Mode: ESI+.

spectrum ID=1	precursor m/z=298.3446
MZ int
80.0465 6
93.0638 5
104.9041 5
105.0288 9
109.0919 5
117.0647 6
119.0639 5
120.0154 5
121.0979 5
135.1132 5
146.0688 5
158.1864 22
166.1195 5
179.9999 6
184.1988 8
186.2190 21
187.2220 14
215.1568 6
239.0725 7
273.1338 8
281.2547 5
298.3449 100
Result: The ion is C20H44N+. A better scan would help confirm this. Observed at 431 s.

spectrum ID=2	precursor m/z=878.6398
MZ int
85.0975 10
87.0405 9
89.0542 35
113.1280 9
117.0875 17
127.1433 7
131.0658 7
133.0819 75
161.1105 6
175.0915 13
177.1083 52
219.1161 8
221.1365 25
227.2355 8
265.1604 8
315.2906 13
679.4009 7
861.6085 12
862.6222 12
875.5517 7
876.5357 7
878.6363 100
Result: Ion formula probably C43H92NO16+. Some main peaks are unassigned, so the spectrum may be mixed. Observed at 432 s.

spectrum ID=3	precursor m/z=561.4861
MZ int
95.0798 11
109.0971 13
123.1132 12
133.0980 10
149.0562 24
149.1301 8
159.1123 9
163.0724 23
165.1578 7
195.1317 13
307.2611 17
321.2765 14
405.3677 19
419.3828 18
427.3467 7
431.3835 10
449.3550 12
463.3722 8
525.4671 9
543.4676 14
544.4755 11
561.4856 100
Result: Ion formula probably C36H65O4+. A better scan would help confirm this. Observed at 432 s.

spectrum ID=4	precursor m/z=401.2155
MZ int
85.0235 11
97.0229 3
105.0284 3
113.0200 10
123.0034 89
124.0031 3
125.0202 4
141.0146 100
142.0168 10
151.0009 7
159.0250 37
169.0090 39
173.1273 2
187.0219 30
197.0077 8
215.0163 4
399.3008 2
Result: C20H33O8+; most likely C20H32O8 as [M+H]+. No structure assigned. Some main peaks are unassigned, so the spectrum may be mixed. Observed at 437 s.

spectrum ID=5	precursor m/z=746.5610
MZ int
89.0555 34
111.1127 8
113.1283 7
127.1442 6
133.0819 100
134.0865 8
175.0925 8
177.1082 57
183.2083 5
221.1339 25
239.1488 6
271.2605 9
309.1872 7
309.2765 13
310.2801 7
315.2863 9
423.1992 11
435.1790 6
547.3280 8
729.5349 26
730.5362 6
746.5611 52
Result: Ion formula probably C37H80NO13+. A better scan would help confirm this. Some main peaks are unassigned, so the spectrum may be mixed. Observed at 438 s.

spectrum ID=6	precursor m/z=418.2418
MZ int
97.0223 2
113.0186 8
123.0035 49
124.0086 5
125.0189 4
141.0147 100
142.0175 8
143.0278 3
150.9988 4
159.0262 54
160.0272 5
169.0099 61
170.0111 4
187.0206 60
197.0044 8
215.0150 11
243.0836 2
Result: The ion is C20H36NO8+. A better scan would help confirm this. Some main peaks are unassigned, so the spectrum may be mixed. Observed at 438 s.

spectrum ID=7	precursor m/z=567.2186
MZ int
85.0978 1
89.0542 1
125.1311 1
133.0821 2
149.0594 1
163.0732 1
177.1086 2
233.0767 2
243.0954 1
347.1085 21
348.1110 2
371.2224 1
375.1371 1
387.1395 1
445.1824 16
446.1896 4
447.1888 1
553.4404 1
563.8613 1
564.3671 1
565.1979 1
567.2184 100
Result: C29H36NaO10+; most likely C29H36O10 as [M+Na]+. No structure assigned. Observed at 438 s.
Assigned peaks: 149.0594 = C9H9O2+ | 163.0732 = C8H12NaO2+ | 233.0767 = C11H14NaO4+ | 347.1085 = C16H20NaO7+ | 371.2224 = C23H31O4+ | 387.1395 = C19H24NaO7+ | 446.1896 = C22H31NaO8+• | 567.2184 = C29H36NaO10+ (precursor)

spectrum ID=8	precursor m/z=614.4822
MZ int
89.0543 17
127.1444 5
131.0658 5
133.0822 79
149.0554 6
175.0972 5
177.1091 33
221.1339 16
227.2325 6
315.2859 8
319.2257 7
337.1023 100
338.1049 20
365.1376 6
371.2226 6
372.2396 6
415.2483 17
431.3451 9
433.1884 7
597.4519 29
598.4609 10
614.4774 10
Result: Ion formula probably C31H68NO10+. Some main peaks are unassigned, so the spectrum may be mixed. Observed at 438 s.

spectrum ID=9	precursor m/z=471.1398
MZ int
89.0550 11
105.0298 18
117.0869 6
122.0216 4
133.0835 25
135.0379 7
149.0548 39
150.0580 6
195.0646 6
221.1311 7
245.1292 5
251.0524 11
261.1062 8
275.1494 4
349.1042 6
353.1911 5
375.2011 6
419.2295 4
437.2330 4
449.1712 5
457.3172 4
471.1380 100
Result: Ion formula probably C23H28KO8+. A better scan would help confirm this. Observed at 440 s.

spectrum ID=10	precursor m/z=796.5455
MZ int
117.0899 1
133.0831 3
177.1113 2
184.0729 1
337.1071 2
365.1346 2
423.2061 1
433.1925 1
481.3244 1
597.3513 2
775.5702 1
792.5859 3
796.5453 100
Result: Ion formula probably C44H79NO9P+. A better scan would help confirm this. Observed at 440 s.
Assigned peaks: 117.0899 = C6H13O2+ | 184.0729 = C5H15NO4P+ | 337.1071 = C20H17O5+ | 365.1346 = C15H26O8P+ | 423.2061 = C26H32O3P+ | 597.3513 = C32H54O8P+ | 796.5453 = C44H79NO9P+ (precursor)

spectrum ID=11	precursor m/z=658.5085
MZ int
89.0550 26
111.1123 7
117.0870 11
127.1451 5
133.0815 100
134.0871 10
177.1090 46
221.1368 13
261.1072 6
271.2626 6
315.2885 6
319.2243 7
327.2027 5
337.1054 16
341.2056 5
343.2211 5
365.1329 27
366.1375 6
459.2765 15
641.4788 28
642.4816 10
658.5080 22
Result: The ion is C33H72NO11+. A better scan would help confirm this. Some main peaks are unassigned, so the spectrum may be mixed. Observed at 440 s.

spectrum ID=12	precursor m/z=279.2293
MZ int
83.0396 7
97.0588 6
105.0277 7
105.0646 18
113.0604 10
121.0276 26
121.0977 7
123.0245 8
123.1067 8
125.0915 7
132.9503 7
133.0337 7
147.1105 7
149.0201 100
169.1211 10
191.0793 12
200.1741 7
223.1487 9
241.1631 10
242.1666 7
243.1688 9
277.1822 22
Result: Ion formula probably C18H31O2+. A better scan would help confirm this. Some main peaks are unassigned, so the spectrum may be mixed. Observed at 441 s.

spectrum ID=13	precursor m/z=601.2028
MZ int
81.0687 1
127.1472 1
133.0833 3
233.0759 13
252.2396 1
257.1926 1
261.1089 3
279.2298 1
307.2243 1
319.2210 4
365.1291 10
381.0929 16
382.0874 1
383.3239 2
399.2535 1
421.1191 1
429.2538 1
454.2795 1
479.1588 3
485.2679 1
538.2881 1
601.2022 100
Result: Ion formula probably C32H34NaO10+. A better scan would help confirm this. Observed at 444 s.

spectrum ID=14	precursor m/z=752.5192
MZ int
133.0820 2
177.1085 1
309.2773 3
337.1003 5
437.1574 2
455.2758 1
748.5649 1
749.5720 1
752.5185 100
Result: Ion formula probably C42H75NO8P+. A better scan would help confirm this. Observed at 444 s.

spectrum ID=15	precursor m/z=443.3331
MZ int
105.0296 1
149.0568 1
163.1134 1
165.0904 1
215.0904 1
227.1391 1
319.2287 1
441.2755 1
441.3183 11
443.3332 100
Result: No confident formula. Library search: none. Observed at 447 s.

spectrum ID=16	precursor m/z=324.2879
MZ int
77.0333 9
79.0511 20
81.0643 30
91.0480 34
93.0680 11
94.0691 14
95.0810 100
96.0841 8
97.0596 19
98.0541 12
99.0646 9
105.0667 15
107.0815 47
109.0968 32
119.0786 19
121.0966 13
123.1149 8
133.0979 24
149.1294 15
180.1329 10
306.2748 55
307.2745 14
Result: The ion is C20H38NO2+. Some main peaks are unassigned, so the spectrum may be mixed. Observed at 448 s.

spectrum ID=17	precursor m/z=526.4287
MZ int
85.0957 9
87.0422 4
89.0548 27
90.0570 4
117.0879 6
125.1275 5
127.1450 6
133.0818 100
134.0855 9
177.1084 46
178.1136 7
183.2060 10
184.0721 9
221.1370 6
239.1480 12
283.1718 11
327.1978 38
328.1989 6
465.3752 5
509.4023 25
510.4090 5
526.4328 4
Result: The ion is C27H60NO8+. A better scan would help confirm this. Some main peaks are unassigned, so the spectrum may be mixed. Observed at 451 s.

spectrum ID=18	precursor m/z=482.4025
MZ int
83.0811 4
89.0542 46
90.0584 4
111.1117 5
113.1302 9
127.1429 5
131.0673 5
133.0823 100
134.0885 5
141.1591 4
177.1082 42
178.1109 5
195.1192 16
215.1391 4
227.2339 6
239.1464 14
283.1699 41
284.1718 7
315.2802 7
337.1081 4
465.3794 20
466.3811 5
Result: The ion is C25H56NO7+. A better scan would help confirm this. Some main peaks are unassigned, so the spectrum may be mixed. Observed at 452 s.

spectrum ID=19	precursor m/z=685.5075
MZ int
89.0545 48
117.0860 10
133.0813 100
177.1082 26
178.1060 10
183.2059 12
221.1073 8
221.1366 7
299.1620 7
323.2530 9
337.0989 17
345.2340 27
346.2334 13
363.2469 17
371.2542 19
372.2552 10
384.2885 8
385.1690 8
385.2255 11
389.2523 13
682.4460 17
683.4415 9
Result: Ion formula probably C35H73O12+. A better scan would help confirm this. Some main peaks are unassigned, so the spectrum may be mixed. Observed at 453 s.

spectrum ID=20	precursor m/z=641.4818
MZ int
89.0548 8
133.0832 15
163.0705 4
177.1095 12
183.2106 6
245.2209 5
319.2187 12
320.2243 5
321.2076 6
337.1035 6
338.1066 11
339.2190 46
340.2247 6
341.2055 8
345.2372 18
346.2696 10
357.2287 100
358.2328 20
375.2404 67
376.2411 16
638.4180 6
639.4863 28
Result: Ion formula probably C33H69O11+. A better scan would help confirm this. Some main peaks are unassigned, so the spectrum may be mixed. Observed at 453 s.

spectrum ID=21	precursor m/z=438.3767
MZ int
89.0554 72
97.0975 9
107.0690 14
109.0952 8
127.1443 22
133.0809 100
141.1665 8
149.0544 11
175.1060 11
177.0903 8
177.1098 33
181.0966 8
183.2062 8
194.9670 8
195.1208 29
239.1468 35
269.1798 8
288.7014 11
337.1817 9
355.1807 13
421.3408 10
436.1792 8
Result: Ion formula probably C23H52NO6+. Some main peaks are unassigned, so the spectrum may be mixed. Observed at 455 s.

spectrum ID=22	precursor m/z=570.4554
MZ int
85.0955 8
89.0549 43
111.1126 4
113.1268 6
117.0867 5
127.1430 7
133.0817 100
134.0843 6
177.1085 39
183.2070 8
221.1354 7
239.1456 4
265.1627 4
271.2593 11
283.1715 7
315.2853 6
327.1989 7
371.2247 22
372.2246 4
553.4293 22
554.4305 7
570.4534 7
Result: The ion is C29H64NO9+. A better scan would help confirm this. Some main peaks are unassigned, so the spectrum may be mixed. Observed at 456 s.

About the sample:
Species: Homo sapiens
Mass spectrometer: maXis
Study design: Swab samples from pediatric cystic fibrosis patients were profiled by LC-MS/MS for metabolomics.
Method: maXis LC-MS/MS
Clinical group: pediatric cystic fibrosis
Data set: Pediatric CF samples
